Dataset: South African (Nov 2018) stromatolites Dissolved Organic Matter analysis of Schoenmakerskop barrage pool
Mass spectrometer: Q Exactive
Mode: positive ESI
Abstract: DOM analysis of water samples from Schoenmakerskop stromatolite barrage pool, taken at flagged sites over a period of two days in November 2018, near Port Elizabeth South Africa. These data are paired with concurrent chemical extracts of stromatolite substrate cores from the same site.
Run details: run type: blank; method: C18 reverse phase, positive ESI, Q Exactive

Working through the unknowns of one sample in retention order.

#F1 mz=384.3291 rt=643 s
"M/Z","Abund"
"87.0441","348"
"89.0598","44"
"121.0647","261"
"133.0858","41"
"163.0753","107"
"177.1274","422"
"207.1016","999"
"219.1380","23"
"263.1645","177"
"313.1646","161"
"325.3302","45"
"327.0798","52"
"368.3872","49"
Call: Unknown.

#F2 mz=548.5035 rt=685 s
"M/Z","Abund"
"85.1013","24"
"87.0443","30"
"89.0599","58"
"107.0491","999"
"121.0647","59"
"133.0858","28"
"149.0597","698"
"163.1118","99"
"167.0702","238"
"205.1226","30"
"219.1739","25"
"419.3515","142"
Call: Likely Irganox 1076, CCCCCCCCCCCCCCCCCCOC(=O)CCc1cc(C(C)(C)C)c(O)c(C(C)(C)C)c1 or a close isomer (C35H62O3, [M+NH4]+). Likely class: Fatty Acyls.
Annotated peaks: 107.0491 = C7H7O+; 121.0647 = C8H9O+; 149.0597 = C9H9O2+; 163.1118 = C11H15O+; 167.0702 = C9H11O3+; 419.3515 = C27H47O3+ (C8H19N lost)
Candidates for C35H62O3 [M+NH4]+, with the chance of each: Irganox 1076, CCCCCCCCCCCCCCCCCCOC(=O)CCc1cc(C(C)(C)C)c(O)c(C(C)(C)C)c1 (0.82); none of these (0.18)

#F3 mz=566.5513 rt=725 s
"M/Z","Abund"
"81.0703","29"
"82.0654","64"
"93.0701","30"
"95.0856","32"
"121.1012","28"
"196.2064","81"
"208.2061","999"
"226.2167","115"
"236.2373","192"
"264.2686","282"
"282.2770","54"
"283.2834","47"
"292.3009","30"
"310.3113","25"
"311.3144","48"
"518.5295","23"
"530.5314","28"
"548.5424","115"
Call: A weak lead: Cer 36:1;O2, C36H71NO3, [M+H]+.
Annotated peaks: 82.0654 = C5H8N+; 196.2064 = C13H26N+; 208.2061 = C14H26N+; 226.2167 = C14H28NO+; 236.2373 = C16H30N+; 264.2686 = C18H34N+

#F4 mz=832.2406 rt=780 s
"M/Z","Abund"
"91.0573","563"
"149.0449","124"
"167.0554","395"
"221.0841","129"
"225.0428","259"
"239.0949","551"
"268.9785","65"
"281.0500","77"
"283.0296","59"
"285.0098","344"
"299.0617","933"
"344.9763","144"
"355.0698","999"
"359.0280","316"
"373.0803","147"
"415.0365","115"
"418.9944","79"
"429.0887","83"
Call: Reads as siloxane background ion.
